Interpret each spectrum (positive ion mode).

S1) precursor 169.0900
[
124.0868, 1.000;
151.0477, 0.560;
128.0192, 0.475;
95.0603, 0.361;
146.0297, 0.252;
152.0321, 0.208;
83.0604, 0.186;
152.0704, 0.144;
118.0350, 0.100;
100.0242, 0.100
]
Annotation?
No formula scored well. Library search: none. Elutes at 15 s.

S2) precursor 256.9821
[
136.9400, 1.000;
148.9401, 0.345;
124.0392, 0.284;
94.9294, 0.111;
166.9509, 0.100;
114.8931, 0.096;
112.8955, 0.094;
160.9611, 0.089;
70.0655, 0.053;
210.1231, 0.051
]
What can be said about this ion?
Mass differences fit C6H10O5 to 94.9294. No formula scored well. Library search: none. Elutes at 16 s.

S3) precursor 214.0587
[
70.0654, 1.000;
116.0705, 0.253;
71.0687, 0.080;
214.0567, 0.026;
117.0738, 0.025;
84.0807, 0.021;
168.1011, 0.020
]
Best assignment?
Ion formula probably C6H13KN3O3+. Class: Carboxylic acids and derivatives. Estimated probability 0.54. Elutes at 17 s.
Possible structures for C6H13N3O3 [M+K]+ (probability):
- Citrulline, NC(=O)NCCCC(N)C(=O)O: 0.37
- none of these: 0.63
Fragment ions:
- 70.0654 C4H8N+ loss of C2H5KN2O3
- 116.0705 C5H10NO2+ loss of CH3KN2O
- 214.0567 precursor

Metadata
Source: Homo sapiens
Mass spectrometer: Q Exactive
Preparation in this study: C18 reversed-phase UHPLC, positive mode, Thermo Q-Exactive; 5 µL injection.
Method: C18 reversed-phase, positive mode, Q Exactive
Time: 10:00
Data set: SEED - - part 1 Jan 2018
Keywords: SEED, Human
MassIVE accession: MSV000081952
